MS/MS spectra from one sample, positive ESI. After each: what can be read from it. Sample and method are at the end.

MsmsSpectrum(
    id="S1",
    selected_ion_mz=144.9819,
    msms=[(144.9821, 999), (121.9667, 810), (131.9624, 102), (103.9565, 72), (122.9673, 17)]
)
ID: Likely inorganic or metal-containing ion. Estimated probability 0.80. It comes off at 474 s.

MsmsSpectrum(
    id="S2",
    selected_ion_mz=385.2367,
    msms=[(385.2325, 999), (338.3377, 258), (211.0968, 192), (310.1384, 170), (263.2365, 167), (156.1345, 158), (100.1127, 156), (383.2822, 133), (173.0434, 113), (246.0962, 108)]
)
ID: Tentative composition C22H34NaO4+. This ion alone may not settle the call. It comes off at 479 s.

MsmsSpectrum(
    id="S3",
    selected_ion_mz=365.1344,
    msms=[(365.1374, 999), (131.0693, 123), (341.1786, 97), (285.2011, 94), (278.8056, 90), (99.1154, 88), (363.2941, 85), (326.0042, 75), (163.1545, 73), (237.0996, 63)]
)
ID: Tentative composition C20H22NaO5+. This scan alone may not settle the call. It comes off at 488 s.

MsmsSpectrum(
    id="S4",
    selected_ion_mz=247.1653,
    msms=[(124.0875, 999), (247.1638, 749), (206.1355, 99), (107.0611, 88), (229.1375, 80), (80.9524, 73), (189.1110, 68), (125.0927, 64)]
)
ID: The ion at 124.0875 would be the monomer if this is a proton-bound dimer. Tentative formulas, best first: C11H23N2O4+ 0.30. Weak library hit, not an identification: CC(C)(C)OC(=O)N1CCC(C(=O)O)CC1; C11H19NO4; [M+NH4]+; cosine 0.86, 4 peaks. It comes off at 489 s.

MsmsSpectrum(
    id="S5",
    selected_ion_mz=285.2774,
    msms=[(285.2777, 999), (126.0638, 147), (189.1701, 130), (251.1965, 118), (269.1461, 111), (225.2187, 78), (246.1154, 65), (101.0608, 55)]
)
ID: Tentative composition C18H37O2+. This scan alone may not settle the call. It comes off at 494 s.

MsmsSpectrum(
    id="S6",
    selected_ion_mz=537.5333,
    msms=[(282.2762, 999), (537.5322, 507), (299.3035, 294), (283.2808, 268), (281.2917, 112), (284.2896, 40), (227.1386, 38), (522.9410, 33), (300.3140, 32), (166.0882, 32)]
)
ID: Composition C34H69N2O2+; not identified further. This scan alone may not settle the call. Much of the strong signal is not assigned to this ion. It comes off at 498 s.

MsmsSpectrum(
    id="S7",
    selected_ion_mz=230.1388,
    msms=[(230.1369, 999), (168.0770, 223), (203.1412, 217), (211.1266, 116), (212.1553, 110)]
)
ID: Tentative composition C11H20NO4+. It comes off at 501 s.

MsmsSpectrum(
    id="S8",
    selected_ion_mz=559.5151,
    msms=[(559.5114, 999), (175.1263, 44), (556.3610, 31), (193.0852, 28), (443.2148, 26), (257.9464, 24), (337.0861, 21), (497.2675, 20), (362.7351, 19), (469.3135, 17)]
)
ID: Tentative composition C34H68N2NaO2+. This ion alone may not settle the call. It comes off at 502 s.

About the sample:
Instrument: maXis
Preparation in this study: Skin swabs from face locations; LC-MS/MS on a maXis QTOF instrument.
Run type: pooled QC
Dataset: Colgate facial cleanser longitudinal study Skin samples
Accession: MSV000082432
